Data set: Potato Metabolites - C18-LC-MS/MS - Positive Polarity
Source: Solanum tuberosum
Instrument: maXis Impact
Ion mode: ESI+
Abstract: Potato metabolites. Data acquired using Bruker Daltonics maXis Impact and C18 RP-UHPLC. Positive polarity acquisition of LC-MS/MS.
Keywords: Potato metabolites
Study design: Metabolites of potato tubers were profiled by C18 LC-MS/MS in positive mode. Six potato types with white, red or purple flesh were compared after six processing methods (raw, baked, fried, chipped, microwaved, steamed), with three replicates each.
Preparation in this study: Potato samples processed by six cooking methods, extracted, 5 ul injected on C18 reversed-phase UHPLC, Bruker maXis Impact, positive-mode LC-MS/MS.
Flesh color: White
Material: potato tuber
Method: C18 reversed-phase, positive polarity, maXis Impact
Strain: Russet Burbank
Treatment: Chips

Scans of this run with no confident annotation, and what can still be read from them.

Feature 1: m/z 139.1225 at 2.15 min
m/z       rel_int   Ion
81.0482   9
94.0660   11        C6H8N+ (loss of C2H7N)
95.0638   11
106.0649  10
109.0766  100       C6H9N2+ (loss of C2H6)
110.0829  34
120.0426  9
122.0881  13
126.9627  11
130.0710  10
Call: Likely formula C8H14N2 ([M+H]+, ion C8H15N2+).
Possible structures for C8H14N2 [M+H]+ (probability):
  6,6-dimethyl-2,3,5,7-tetrahydropyrrolo[1,2-a]imidazole, CC1(C)CC2=NCCN2C1 8%
  5-(2-methylbutan-2-yl)-1H-imidazole, CCC(C)(C)c1cnc[nH]1 7%
  2-pentan-3-yl-1H-imidazole, CCC(CC)c1ncc[nH]1 4%
  not listed 81%

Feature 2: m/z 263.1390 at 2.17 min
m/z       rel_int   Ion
95.0603   20        C5H7N2+
107.0533  33
133.0749  33        C8H9N2+
151.0859  47        C8H11N2O+
187.0859  39        C11H11N2O+ (loss of C3H8O2)
188.0954  31        C11H12N2O+•
201.0997  21
227.1188  34        C14H15N2O+ (loss of 2 H2O)
245.1285  100       C14H17N2O2+ (loss of H2O)
263.1378  67        C14H19N2O3+ precursor
Call: Likely formula C14H18N2O3 ([M+H]+, ion C14H19N2O3+). This scan alone may not settle the call.

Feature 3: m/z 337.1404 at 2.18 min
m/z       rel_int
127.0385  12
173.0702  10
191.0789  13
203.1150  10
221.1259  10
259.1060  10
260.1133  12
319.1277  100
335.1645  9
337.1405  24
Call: Tentative formulas, best first: C16H21N2O6+ (83% of fragment height). Top candidate: [M+H]+ of C16H20N2O6. Assuming C16H21N2O6+: fragment formulas: 319.1277 C16H19N2O5+, 260.1133 C11H18NO6+, 259.1060 C14H15N2O3+, 173.0702 C10H9N2O+, 127.0385 C6H7O3+. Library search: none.

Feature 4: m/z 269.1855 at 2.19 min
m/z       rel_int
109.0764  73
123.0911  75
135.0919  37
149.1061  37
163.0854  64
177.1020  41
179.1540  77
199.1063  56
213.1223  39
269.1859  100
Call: Precursor loses C4H8 to 213.1223. Small ions: 123.0911 C7H11N2+, 109.0764 C6H9N2+. Tentative formulas, best first: C14H25N2O3+ (74% of fragment height). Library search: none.

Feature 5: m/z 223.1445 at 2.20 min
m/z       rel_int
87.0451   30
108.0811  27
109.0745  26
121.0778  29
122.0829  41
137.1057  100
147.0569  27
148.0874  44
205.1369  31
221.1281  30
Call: Tentative composition C12H19N2O2+. Some main peaks are unassigned, so the spectrum may be mixed.

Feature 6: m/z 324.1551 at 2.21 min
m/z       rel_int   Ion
109.0784  24
147.0908  25
175.0860  74        C10H11N2O+
176.0978  28
195.1168  25
208.0971  53        C11H14NO3+
221.0913  100       C11H13N2O3+
307.1284  57        C15H19N2O5+ (loss of NH3)
322.1665  28
324.1528  85        C15H22N3O5+ precursor
Call: Tentative composition C15H22N3O5+.

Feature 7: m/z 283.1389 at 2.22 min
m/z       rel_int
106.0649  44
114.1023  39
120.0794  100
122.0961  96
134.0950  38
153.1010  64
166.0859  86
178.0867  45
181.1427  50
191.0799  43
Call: Small ions: 122.0961 C8H12N+, 106.0649 C7H8N+. Formula: undetermined. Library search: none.

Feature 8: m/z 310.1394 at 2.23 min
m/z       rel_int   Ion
133.0720  12
147.0814  14
148.0863  100       C8H10N3+
160.0862  52        C9H10N3+
214.0971  16        C12H12N3O+ (loss of C2H8O4)
220.1074  25        C11H14N3O2+ (loss of C3H6O3)
256.1071  12        C14H14N3O2+ (loss of 3 H2O)
274.1168  13        C14H16N3O3+ (loss of 2 H2O)
292.1276  41        C14H18N3O4+ (loss of H2O)
310.1397  44        C14H20N3O5+ precursor
Call: Likely formula C14H19N3O5 ([M+H]+, ion C14H20N3O5+).
Possible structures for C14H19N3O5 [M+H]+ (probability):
  Cn1cc2cc(NCC(=O)C(O)C(O)C(O)CO)ccc2n1 (in silico) 13%
  not listed 87%

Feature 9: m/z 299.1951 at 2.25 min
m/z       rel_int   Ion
121.0747  34        C7H9N2+
135.0913  30
136.0974  32        C5H14NO3+
151.0850  31
152.0933  36        C8H12N2O+•
153.1018  45        C8H13N2O+
165.1030  73        C9H13N2O+
243.1334  75        C11H19N2O4+ (loss of C4H8)
283.1644  46        C14H23N2O4+ (loss of CH4)
299.1949  100       C15H27N2O4+ precursor
Call: Tentative composition C15H27N2O4+.

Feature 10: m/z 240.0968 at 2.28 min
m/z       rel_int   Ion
108.0809  23        C7H10N+
133.0755  19        C8H9N2+
135.0920  33
150.1016  100       C8H12N3+ (loss of C2H2O4)
151.0862  21        C8H11N2O+ (loss of C2H3NO3)
166.0970  35        C8H12N3O+ (loss of C2H2O3)
179.0804  19        C9H11N2O2+ (loss of CH3NO2)
194.0922  58        C9H12N3O2+ (loss of CH2O2)
197.1077  19
221.1305  20
Call: Tentative composition C10H14N3O4+.
Possible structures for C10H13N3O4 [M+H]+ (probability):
  NC(Cn1c2c(c(=O)[nH]c1=O)CCC2)C(=O)O 38%
  NC(C(=O)O)c1nc(C(=O)O)c2n1CCCC2 4%
  not listed 58%

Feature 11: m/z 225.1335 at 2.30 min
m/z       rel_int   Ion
108.0444  16        C6H6NO+
114.1032  18        C5H12N3+
122.0310  14
122.0956  100       C8H12N+
123.0966  22
127.0401  23
137.0708  20        C7H9N2O+ (loss of C3H8N2O)
137.1073  27        C8H13N2+ (loss of C2H4N2O2)
147.0896  17
149.1057  16
Call: Tentative composition C10H17N4O2+. This spectrum alone may not be enough to confirm it.

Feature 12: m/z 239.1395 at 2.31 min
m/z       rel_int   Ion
133.0778  59
135.0913  89
146.0907  67
150.0965  48
159.0910  57        C10H11N2+ (loss of C2H8O3)
162.0921  43        C10H12NO+ (loss of C2H7NO2)
179.0809  58        C9H11N2O2+ (loss of C3H8O)
194.0862  38
221.1283  100       C12H17N2O2+ (loss of H2O)
239.1380  54        C12H19N2O3+ precursor
Call: Tentative composition C12H19N2O3+.
Possible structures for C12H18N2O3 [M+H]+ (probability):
  N-[3-[bis(2-hydroxyethyl)amino]phenyl]acetamide, CC(=O)Nc1cccc(N(CCO)CCO)c1 29%
  not listed 71%

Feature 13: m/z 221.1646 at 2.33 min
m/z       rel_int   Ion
108.0424  17
133.0762  19        C8H9N2+ (loss of C5H12O)
135.0913  100
145.0759  18
147.0916  30
161.0731  13
162.0893  15
165.1015  30        C9H13N2O+ (loss of C4H8)
191.1528  27        C12H19N2+ (loss of CH2O)
221.1660  32        C13H21N2O+ precursor
Call: Likely formula C13H20N2O ([M+H]+, ion C13H21N2O+).

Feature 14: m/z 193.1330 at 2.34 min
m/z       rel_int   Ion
107.0615  9         C6H7N2+ (loss of C5H10O)
132.0694  12
133.0759  11        C8H9N2+ (loss of C3H8O)
135.0916  100
136.0991  39        C8H12N2+•
137.1013  8
147.0903  14
149.1067  33        C9H13N2+ (loss of C2H4O)
175.1234  17        C11H15N2+ (loss of H2O)
193.1335  90        C11H17N2O+ precursor
Call: Likely formula C11H16N2O ([M+H]+, ion C11H17N2O+).

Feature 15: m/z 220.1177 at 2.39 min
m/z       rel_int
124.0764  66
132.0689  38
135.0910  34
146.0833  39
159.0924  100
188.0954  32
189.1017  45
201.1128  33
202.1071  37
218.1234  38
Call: Composition C9H18NO5+; not identified further. This scan alone may not settle the call. Some main peaks are unassigned, so the spectrum may be mixed.

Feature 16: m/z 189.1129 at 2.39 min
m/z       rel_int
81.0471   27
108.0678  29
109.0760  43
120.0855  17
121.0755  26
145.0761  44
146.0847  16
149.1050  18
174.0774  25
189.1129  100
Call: Small ions: 121.0755 C7H9N2+, 109.0760 C6H9N2+. Tentative formulas, best first: C10H13N4+ (48% of fragment height). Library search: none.

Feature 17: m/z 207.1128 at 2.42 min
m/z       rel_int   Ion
106.0623  7
108.0459  8
131.0608  17        C8H7N2+ (loss of C3H8O2)
145.0751  44        C9H9N2+ (loss of C2H6O2)
146.0833  100       C9H10N2+•
147.0872  19
159.0904  9         C10H11N2+ (loss of CH4O2)
161.0721  8         C9H9N2O+ (loss of C2H6O)
189.0992  14
207.1124  38        C11H15N2O2+ precursor
Call: Likely formula C11H14N2O2 ([M+H]+, ion C11H15N2O2+).
Possible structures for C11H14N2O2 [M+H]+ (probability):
  3-(5,6,7,8-tetrahydro-1,8-naphthyridin-2-yl)propanoic acid, O=C(O)CCc1ccc2c(n1)NCCC2 10%
  not listed 90%

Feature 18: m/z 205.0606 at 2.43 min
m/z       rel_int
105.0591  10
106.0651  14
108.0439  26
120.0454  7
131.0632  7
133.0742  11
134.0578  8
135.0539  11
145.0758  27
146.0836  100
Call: Tentative composition C10H9N2O3+. This spectrum alone may not be enough to confirm it. Some main peaks are unassigned, so the spectrum may be mixed.

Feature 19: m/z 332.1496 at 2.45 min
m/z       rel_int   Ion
149.0686  15
168.0829  30
185.0810  19        C9H13O4+
186.0902  54        C12H12NO+
214.1072  89        C10H16NO4+
246.1131  27        C14H16NO3+ (loss of C4H6O2)
270.1129  48        C16H16NO3+ (loss of C2H6O2)
271.1214  100       C16H17NO3+•
272.1251  26
332.1493  68        C18H22NO5+ precursor
Call: Tentative composition C18H22NO5+.

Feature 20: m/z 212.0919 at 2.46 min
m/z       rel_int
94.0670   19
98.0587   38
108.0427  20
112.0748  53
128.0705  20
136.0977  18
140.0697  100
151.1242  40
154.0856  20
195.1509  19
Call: Likely formula C10H13NO4 ([M+H]+, ion C10H14NO4+).

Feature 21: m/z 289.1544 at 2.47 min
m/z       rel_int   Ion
103.0546  12        C8H7+
105.0701  100       C8H9+
106.0732  12
118.0647  4
149.0735  4
199.1234  9         C13H15N2+ (loss of C3H6O3)
201.1043  6
244.0963  6         C14H14NO3+ (loss of C2H7N)
245.1279  4         C14H17N2O2+ (loss of C2H4O)
289.1544  20        C16H21N2O3+ precursor
Call: Likely formula C16H20N2O3 ([M+H]+, ion C16H21N2O3+).

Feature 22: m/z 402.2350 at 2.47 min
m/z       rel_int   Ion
163.1228  76        C10H15N2+
217.1339  38        C13H17N2O+
222.1707  55        C11H20N5+
235.1436  44        C13H19N2O2+
253.1542  88        C13H21N2O3+
312.2025  100       C14H26N5O3+ (loss of C3H6O3)
325.1750  26        C16H25N2O5+ (loss of CH7N3O)
343.1837  67        C16H27N2O6+ (loss of CH5N3)
385.2070  36        C17H29N4O6+ (loss of NH3)
402.2346  99        C17H32N5O6+ precursor
Call: Likely formula C17H31N5O6 ([M+H]+, ion C17H32N5O6+).

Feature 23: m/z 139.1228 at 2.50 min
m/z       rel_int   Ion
81.0450   5         C4H5N2+ (loss of C4H10)
95.0615   11        C5H7N2+ (loss of C3H8)
97.0759   6         C5H9N2+ (loss of C3H6)
108.0671  12
109.0750  19        C6H9N2+ (loss of C2H6)
110.0793  6
113.0753  6
123.0913  100       C7H11N2+ (loss of CH4)
124.0977  25
139.1222  16        C8H15N2+ precursor
Call: Tentative composition C8H15N2+. This spectrum alone may not be enough to confirm it.

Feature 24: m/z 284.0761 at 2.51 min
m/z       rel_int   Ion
105.0695  25        C8H9+
108.0436  37        C6H6NO+
109.0521  41        C6H7NO+•
110.0601  100       C6H8NO+
130.0501  29        C5H8NO3+
136.0392  58        C7H6NO2+
139.0031  30
178.0504  37        C9H8NO3+
220.0591  37        C11H10NO4+ (loss of CH2O2 + H2O)
253.1548  25
Call: Tentative composition C12H14NO7+.

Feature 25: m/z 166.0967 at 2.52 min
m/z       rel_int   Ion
93.0419   5
94.0547   6
94.0656   5         C6H8N+ (loss of C2H4N2O)
95.0578   5
106.0544  6
107.0609  12        C6H7N2+ (loss of C2H5NO)
119.0612  5         C7H7N2+ (loss of CH5NO)
121.0758  100       C7H9N2+ (loss of CH3NO)
122.0810  18
149.0712  15        C8H9N2O+ (loss of NH3)
Call: Likely formula C8H11N3O ([M+H]+, ion C8H12N3O+).

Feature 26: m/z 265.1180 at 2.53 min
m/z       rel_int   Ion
111.0456  24
136.0748  42        C8H10NO+
137.0706  50        C7H9N2O+
138.0548  44        C7H8NO2+
148.0987  21        C9H12N2+•
149.1063  32        C9H13N2+
161.0710  21        C9H9N2O+
175.0858  100       C10H11N2O+ (loss of C3H6O3)
203.0817  25        C11H11N2O2+ (loss of C2H6O2)
265.1176  24        C13H17N2O4+ precursor
Call: Tentative composition C13H17N2O4+.

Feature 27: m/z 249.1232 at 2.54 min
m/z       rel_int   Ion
133.0766  13        C8H9N2+
145.0745  45
146.0599  16        C9H8NO+
146.0834  36        C9H10N2+•
147.0905  21
149.1080  8         C9H13N2+
163.0864  100       C9H11N2O+ (loss of C4H6O2)
163.1244  10
164.0889  13
249.1233  53        C13H17N2O3+ precursor
Call: Likely formula C13H16N2O3 ([M+H]+, ion C13H17N2O3+).

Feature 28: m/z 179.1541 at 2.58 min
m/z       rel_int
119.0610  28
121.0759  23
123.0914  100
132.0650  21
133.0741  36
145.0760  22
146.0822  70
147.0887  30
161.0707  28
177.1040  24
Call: Likely formula C11H18N2 ([M+H]+, ion C11H19N2+). Some main peaks are unassigned, so the spectrum may be mixed.

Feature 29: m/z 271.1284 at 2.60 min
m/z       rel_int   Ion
131.0601  71        C8H7N2+
132.0685  48        C8H8N2+•
133.0741  50
135.0889  48
145.0755  45        C9H9N2+
159.0920  78        C10H11N2+
175.0863  61        C10H11N2O+ (loss of C2H8O4)
187.0880  47
205.0961  43        C11H13N2O2+ (loss of CH6O3)
223.1069  100       C11H15N2O3+ (loss of CH4O2)
Call: Tentative composition C12H19N2O5+.
Possible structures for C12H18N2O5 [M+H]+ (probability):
  6-(phenylhydrazinylidene)hexane-1,2,3,4,5-pentol, OCC(O)C(O)C(O)C(O)C=NNc1ccccc1 18%
  OCC(O)C=Cc1cnc(CC(O)C(O)CO)cn1 8%
  not listed 74%

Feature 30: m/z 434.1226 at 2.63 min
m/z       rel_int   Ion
116.0127  20
127.0380  75        C6H7O3+
129.0685  26
142.0317  28        C6H8NOS+
162.0233  90        C8H6N2S+•
170.0257  27        C7H8NO2S+
179.0484  100
180.1086  21
213.1260  35
233.0580  74
Call: Likely formula C16H23N3O9S ([M+H]+, ion C16H24N3O9S+). This scan alone may not settle the call.

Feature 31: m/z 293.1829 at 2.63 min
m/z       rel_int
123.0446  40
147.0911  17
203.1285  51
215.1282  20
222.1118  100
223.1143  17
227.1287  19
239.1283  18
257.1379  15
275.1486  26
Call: Formula: undetermined. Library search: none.

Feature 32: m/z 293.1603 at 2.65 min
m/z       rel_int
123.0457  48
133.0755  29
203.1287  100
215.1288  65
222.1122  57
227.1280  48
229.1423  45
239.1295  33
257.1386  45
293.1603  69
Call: Precursor loses 2 H2O to 257.1386, 3 H2O to 239.1295. Small ions: 133.0755 C8H9N2+. Tentative formulas, best first: C14H21N4O3+ (82% of fragment height). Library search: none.

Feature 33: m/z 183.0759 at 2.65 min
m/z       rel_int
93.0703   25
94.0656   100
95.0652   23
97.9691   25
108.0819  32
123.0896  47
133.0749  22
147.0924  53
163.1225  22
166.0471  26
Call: Likely formula C8H10N2O3 ([M+H]+, ion C8H11N2O3+). Some main peaks are unassigned, so the spectrum may be mixed.

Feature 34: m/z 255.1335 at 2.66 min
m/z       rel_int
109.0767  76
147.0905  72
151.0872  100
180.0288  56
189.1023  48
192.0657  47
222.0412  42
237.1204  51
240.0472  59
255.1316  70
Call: Tentative composition C12H19N2O4+.
